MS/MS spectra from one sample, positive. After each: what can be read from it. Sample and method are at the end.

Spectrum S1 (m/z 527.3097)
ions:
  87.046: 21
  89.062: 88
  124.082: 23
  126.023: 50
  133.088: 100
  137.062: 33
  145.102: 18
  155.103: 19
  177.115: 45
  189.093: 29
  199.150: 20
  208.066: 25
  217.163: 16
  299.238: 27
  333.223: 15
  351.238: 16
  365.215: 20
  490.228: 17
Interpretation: Tentative composition C24H47O12+. A better scan would help confirm this. Confidence 0.78. Retention time: 4.0 min.
Chance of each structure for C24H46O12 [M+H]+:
0.07 C#COCCOCCOCCOCCOCCOCCOCCOCCOCCOCCOCCO
0.04 C=C(C)C(=O)OCCOCCOCCOCCOCCOCCOCCOCCOCCOCCO
0.89 other
Peaks:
m/z 87.046 C4H7O2+
m/z 89.062 C4H9O2+
m/z 133.088 C6H13O3+
m/z 137.062 C8H9O2+
m/z 145.102 C11H13+
m/z 189.093 C12H13O2+
m/z 199.150 C15H19+
m/z 299.238 C21H31O+
m/z 351.238 C17H35O7+
m/z 365.215 C17H33O8+

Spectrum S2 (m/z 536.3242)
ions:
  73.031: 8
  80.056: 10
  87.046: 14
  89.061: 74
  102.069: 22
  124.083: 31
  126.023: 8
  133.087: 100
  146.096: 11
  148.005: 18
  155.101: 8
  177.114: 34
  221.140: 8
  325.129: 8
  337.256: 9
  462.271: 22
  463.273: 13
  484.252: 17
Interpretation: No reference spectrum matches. No formula scored well. Fragments with one fitting formula: 89.061 C4H9O2+, 87.046 C4H7O2+. Possible markers: 89.061 (polyethylene glycol unit). Retention time: 4.0 min.

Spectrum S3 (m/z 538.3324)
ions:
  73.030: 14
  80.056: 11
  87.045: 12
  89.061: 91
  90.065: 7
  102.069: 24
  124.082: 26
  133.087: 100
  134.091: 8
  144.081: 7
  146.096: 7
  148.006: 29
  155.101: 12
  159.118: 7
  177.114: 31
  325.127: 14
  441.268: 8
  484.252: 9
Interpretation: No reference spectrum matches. No formula scored well. Fragments with one fitting formula: 159.118 C12H15+, 89.061 C4H9O2+, 87.045 C4H7O2+, 73.030 C3H5O2+. Possible markers: 89.061 (polyethylene glycol unit). Retention time: 4.0 min.

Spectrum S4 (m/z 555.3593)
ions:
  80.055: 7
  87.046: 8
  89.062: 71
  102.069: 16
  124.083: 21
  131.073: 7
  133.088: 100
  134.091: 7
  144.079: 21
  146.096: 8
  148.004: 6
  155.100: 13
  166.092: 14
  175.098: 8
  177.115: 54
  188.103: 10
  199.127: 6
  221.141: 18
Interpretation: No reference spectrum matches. No formula scored well. Fragments with one fitting formula: 89.062 C4H9O2+. Possible markers: 89.062 (polyethylene glycol unit). Retention time: 4.0 min.

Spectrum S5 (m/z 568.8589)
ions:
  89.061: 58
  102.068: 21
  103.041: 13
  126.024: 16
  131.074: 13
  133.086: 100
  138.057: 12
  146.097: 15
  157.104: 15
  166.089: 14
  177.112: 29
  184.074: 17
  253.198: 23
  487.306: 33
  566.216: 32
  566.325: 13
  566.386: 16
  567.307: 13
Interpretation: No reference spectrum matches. No formula scored well. Fragments with one fitting formula: 89.061 C4H9O2+. Possible markers: 89.061 (polyethylene glycol unit). Retention time: 4.1 min.

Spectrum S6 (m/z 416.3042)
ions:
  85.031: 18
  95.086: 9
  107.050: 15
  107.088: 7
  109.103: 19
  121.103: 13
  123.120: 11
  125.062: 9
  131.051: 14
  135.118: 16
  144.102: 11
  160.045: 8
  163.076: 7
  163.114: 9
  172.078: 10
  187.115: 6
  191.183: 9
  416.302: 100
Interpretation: Likely formula C22H41NO6 ([M+H]+, ion C22H42NO6+). A better scan would help confirm this. Confidence 0.79. Retention time: 4.1 min.
Peaks:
m/z 95.086 C7H11+
m/z 107.050 C7H7O+
m/z 109.103 C8H13+
m/z 121.103 C9H13+
m/z 125.062 C7H9O2+
m/z 131.051 C9H7O+
m/z 135.118 C10H15+
m/z 144.102 C7H14NO2+
m/z 163.076 C10H11O2+
m/z 163.114 C11H15O+
m/z 172.078 C11H10NO+
m/z 416.302 C22H42NO6+ precursor

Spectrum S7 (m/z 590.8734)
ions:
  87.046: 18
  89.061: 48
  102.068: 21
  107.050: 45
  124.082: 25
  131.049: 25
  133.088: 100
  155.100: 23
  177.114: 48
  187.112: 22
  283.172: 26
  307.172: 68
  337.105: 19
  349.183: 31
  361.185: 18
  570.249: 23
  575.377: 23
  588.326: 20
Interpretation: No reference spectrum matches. No formula scored well. Fragments with one fitting formula: 89.061 C4H9O2+, 87.046 C4H7O2+. Possible markers: 89.061 (polyethylene glycol unit). Retention time: 4.1 min.

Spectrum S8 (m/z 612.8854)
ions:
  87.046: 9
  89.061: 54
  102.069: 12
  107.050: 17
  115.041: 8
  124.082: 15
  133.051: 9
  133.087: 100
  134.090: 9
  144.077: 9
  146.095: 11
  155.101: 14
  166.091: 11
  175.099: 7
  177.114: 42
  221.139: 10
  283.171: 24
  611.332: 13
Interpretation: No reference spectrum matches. No formula scored well. Fragments with one fitting formula: 89.061 C4H9O2+, 87.046 C4H7O2+. Possible markers: 89.061 (polyethylene glycol unit). Retention time: 4.1 min.

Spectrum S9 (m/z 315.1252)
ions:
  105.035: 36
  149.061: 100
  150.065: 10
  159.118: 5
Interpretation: [M+H]+ of C18H18O5; probably Diethylene glycol dibenzoate, O=C(OCCOCCOC(=O)c1ccccc1)c1ccccc1 or a near isomer. Confidence 0.87. Retention time: 4.1 min.
Chance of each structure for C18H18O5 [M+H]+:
0.47 Diethylene glycol dibenzoate, O=C(OCCOCCOC(=O)c1ccccc1)c1ccccc1
0.53 other
Peaks:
m/z 105.035 C7H5O+
m/z 149.061 C9H9O2+
m/z 159.118 C12H15+

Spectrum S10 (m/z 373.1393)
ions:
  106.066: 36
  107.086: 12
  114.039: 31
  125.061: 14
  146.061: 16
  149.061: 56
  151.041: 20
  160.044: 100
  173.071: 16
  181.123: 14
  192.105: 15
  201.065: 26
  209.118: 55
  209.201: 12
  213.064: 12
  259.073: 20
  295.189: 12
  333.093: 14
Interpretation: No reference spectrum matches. No formula scored well. Fragments with one fitting formula: 107.086 C8H11+, 106.066 C7H8N+. Retention time: 4.3 min.

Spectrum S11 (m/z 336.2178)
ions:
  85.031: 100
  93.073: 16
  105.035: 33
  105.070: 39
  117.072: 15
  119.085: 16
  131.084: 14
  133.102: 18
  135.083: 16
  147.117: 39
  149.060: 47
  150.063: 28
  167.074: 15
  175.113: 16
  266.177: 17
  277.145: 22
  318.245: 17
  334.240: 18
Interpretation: Tentative composition C19H30NO4+. Confidence 0.53. Retention time: 4.3 min.
Peaks:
m/z 105.035 C7H5O+
m/z 105.070 C8H9+
m/z 117.072 C9H9+
m/z 119.085 C9H11+
m/z 133.102 C10H13+
m/z 147.117 C11H15+
m/z 149.060 C9H9O2+
m/z 175.113 C12H15O+
m/z 266.177 C15H24NO3+
m/z 277.145 C16H21O4+

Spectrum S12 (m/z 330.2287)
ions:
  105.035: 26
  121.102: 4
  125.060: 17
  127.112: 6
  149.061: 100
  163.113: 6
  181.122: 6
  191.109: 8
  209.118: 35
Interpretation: Likely formula C17H28O5 ([M+NH4]+, ion C17H32NO5+). A better scan would help confirm this. Confidence 0.76. Retention time: 4.3 min.
Peaks:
m/z 105.035 C7H5O+
m/z 121.102 C9H13+
m/z 125.060 C7H9O2+
m/z 127.112 C8H15O+
m/z 149.061 C9H9O2+
m/z 163.113 C11H15O+
m/z 181.122 C11H17O2+

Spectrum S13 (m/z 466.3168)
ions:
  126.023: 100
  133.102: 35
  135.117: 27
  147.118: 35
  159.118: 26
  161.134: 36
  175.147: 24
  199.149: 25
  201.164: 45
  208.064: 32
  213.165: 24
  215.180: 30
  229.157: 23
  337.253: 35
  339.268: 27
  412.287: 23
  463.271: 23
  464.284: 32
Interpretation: The ion is C26H44NO6+. Class: Steroids and steroid derivatives. Confidence 0.99. Retention time: 4.4 min.
Peaks:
m/z 133.102 C10H13+
m/z 135.117 C10H15+
m/z 147.118 C11H15+
m/z 159.118 C12H15+
m/z 161.134 C12H17+
m/z 175.147 C13H19+
m/z 199.149 C15H19+
m/z 201.164 C15H21+
m/z 213.165 C16H21+
m/z 215.180 C16H23+
m/z 229.157 C16H21O+
m/z 337.253 C24H33O+
m/z 339.268 C24H35O+
m/z 412.287 C26H38NO3+

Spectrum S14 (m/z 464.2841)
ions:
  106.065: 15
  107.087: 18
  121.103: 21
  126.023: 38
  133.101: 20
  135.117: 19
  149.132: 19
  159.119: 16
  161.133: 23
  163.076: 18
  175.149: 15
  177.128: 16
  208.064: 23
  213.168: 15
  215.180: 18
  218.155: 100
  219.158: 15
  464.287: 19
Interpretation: Tentative composition C26H42NO4S+. Confidence 0.80. Retention time: 4.4 min.
Peaks:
m/z 106.065 C7H8N+
m/z 107.087 C8H11+
m/z 121.103 C9H13+
m/z 126.023 C2H8NO3S+
m/z 133.101 C10H13+
m/z 135.117 C10H15+
m/z 149.132 C11H17+
m/z 159.119 C12H15+
m/z 161.133 C12H17+
m/z 163.076 C10H11O2+
m/z 175.149 C13H19+
m/z 177.128 C12H17O+
m/z 208.064 C7H14NO4S+
m/z 213.168 C13H25S+
m/z 215.180 C16H23+
m/z 218.155 C14H20NO+
m/z 464.287 C26H42NO4S+ precursor

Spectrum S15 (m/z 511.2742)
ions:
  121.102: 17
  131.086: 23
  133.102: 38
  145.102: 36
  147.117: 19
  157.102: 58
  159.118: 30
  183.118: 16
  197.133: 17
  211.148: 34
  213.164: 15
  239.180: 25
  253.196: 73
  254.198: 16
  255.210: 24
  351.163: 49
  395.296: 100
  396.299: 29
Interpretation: Likely formula C27H42O7S ([M+H]+, ion C27H43O7S+). Class: Steroids and steroid derivatives. Confidence 0.75. Retention time: 4.4 min.
Peaks:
m/z 121.102 C9H13+
m/z 131.086 C10H11+
m/z 133.102 C10H13+
m/z 145.102 C11H13+
m/z 147.117 C11H15+
m/z 157.102 C12H13+
m/z 159.118 C12H15+
m/z 183.118 C14H15+
m/z 197.133 C15H17+
m/z 211.148 C16H19+
m/z 213.164 C16H21+
m/z 239.180 C18H23+
m/z 253.196 C19H25+
m/z 255.210 C19H27+
m/z 351.163 C19H27O4S+
m/z 395.296 C24H43O2S+

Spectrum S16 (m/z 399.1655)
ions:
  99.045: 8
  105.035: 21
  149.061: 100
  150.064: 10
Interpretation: Likely formula C19H26O9 ([M+H]+, ion C19H27O9+). Class: Benzene and substituted derivatives. Confidence 0.86. Retention time: 4.5 min.
Chance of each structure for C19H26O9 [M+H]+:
0.20 O=C(O)CCC(=O)OCCOCCOCCOCCOC(=O)c1ccccc1 (in silico)
0.80 other
Peaks:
m/z 99.045 C5H7O2+
m/z 105.035 C7H5O+
m/z 149.061 C9H9O2+

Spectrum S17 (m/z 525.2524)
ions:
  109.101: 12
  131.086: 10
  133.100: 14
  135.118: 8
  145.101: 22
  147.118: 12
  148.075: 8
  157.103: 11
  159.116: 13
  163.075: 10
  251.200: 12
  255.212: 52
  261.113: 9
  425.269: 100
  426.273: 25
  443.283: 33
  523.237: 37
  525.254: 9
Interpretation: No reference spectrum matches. No formula scored well. Fragments with one fitting formula: 135.118 C10H15+. Retention time: 4.5 min.

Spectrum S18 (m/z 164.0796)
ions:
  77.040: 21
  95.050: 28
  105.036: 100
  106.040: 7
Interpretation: Tentative composition C10H11O2+. The selected precursor is its M+1 isotope peak. Retention time: 4.5 min.

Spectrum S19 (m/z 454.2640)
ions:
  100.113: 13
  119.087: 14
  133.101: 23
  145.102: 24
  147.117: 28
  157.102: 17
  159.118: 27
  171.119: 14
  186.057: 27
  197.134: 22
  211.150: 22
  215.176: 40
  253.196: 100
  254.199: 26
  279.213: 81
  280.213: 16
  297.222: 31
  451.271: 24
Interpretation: Likely formula C24H39NO5S ([M+H]+, ion C24H40NO5S+). Class: Steroids and steroid derivatives. Confidence 0.72. Retention time: 4.6 min.
Peaks:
m/z 100.113 C6H14N+
m/z 119.087 C9H11+
m/z 133.101 C10H13+
m/z 145.102 C11H13+
m/z 147.117 C11H15+
m/z 157.102 C12H13+
m/z 159.118 C12H15+
m/z 171.119 C13H15+
m/z 186.057 C11H8NO2+
m/z 197.134 C15H17+
m/z 211.150 C16H19+
m/z 253.196 C19H25+
m/z 297.222 C21H29O+

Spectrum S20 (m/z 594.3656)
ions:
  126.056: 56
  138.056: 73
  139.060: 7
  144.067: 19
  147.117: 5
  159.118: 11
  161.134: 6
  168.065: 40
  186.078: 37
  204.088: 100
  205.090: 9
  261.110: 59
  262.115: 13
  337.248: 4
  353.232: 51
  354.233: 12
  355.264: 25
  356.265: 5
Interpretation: Tentatively CC(=O)NC1C(OC2C=C3CC(O)CCC3(C)C3CCC4(C)C(C(C)CCC(=O)O)CCC4C23)OC(CO)C(O)C1O or a related isomer (C32H51NO9, [M+H]+). Class: Steroids and steroid derivatives. Confidence 0.50. Retention time: 4.7 min.
Chance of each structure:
0.34 CC(=O)NC1C(OC2C=C3CC(O)CCC3(C)C3CCC4(C)C(C(C)CCC(=O)O)CCC4C23)OC(CO)C(O)C1O as [M+H]+
0.08 CC(=O)NC1C(OC2CCC3(C)C(C2)C(O)C(O)C2C4CCC(C(C)CCC(=O)O)C4(C)CCC23)OC(CO)C(O)C1O as [M+H-H2O]+
0.58 other
Peaks:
m/z 126.056 C6H8NO2+
m/z 138.056 C7H8NO2+
m/z 144.067 C6H10NO3+
m/z 147.117 C11H15+
m/z 159.118 C12H15+
m/z 161.134 C12H17+
m/z 168.065 C8H10NO3+
m/z 186.078 C8H12NO4+
m/z 204.088 C8H14NO5+
m/z 261.110 C15H17O4+
m/z 353.232 C20H33O5+
m/z 355.264 C24H35O2+

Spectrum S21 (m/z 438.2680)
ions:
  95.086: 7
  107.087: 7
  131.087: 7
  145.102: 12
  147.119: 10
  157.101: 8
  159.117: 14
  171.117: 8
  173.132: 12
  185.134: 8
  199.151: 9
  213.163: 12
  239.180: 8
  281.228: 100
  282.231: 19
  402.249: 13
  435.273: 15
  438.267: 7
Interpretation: Likely formula C24H39NO4S ([M+H]+, ion C24H40NO4S+). Class: Steroids and steroid derivatives. Confidence 0.85. Retention time: 4.7 min.
Peaks:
m/z 95.086 C7H11+
m/z 107.087 C8H11+
m/z 131.087 C10H11+
m/z 145.102 C11H13+
m/z 147.119 C11H15+
m/z 157.101 C12H13+
m/z 159.117 C12H15+
m/z 171.117 C13H15+
m/z 173.132 C13H17+
m/z 185.134 C14H17+
m/z 213.163 C16H21+
m/z 239.180 C18H23+
m/z 402.249 C24H36NO2S+
m/z 438.267 C24H40NO4S+ precursor

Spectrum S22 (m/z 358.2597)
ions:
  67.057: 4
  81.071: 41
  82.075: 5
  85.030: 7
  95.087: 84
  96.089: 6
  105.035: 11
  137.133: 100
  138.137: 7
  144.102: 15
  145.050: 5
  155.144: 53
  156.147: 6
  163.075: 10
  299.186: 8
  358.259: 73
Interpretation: Likely formula C19H35NO5 ([M+H]+, ion C19H36NO5+). Confidence 0.78. Retention time: 4.7 min.
Peaks:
m/z 81.071 C6H9+
m/z 85.030 C4H5O2+
m/z 95.087 C7H11+
m/z 105.035 C7H5O+
m/z 137.133 C10H17+
m/z 144.102 C7H14NO2+
m/z 145.050 C6H9O4+
m/z 155.144 C10H19O+
m/z 163.075 C10H11O2+
m/z 299.186 C16H27O5+
m/z 358.259 C19H36NO5+ precursor

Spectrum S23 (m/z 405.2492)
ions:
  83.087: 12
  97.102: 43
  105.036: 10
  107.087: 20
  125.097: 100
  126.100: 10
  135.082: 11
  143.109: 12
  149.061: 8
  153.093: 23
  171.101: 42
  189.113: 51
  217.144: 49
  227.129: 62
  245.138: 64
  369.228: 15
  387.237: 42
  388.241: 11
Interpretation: Tentative composition C20H37O8+. Retention time: 4.7 min.
Peaks:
m/z 83.087 C6H11+
m/z 97.102 C7H13+
m/z 107.087 C8H11+
m/z 125.097 C8H13O+
m/z 135.082 C9H11O+
m/z 143.109 C8H15O2+
m/z 149.061 C9H9O2+
m/z 153.093 C9H13O2+
m/z 171.101 C9H15O3+
m/z 189.113 C9H17O4+
m/z 217.144 C11H21O4+
m/z 227.129 C12H19O4+
m/z 245.138 C12H21O5+
m/z 369.228 C20H33O6+
m/z 387.237 C20H35O7+

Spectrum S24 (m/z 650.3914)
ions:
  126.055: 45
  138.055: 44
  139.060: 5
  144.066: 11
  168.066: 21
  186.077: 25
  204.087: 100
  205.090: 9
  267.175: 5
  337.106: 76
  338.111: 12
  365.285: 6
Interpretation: Tentative composition C35H56NO10+. Confidence 0.67. Retention time: 4.8 min.
Peaks:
m/z 126.055 C6H8NO2+
m/z 138.055 C7H8NO2+
m/z 144.066 C6H10NO3+
m/z 168.066 C8H10NO3+
m/z 186.077 C8H12NO4+
m/z 204.087 C8H14NO5+
m/z 267.175 C19H23O+
m/z 365.285 C26H37O+

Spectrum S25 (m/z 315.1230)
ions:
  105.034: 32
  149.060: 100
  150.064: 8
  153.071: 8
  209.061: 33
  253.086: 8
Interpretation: Tentatively Diethylene glycol dibenzoate, O=C(OCCOCCOC(=O)c1ccccc1)c1ccccc1 (C18H18O5, [M+H]+). Class: Benzene and substituted derivatives. Confidence 0.52. Retention time: 4.9 min.
Chance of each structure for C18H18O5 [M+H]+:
0.52 Diethylene glycol dibenzoate, O=C(OCCOCCOC(=O)c1ccccc1)c1ccccc1
0.08 O=C(OCCOCCO)c1ccc(C(=O)c2ccccc2)cc1 (in silico)
0.40 other
Peaks:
m/z 105.034 C7H5O+
m/z 149.060 C9H9O2+
m/z 153.071 C12H9+
m/z 209.061 C14H9O2+
m/z 253.086 C16H13O3+

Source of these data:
Species: Homo sapiens
Mass spectrometer: maXis
Study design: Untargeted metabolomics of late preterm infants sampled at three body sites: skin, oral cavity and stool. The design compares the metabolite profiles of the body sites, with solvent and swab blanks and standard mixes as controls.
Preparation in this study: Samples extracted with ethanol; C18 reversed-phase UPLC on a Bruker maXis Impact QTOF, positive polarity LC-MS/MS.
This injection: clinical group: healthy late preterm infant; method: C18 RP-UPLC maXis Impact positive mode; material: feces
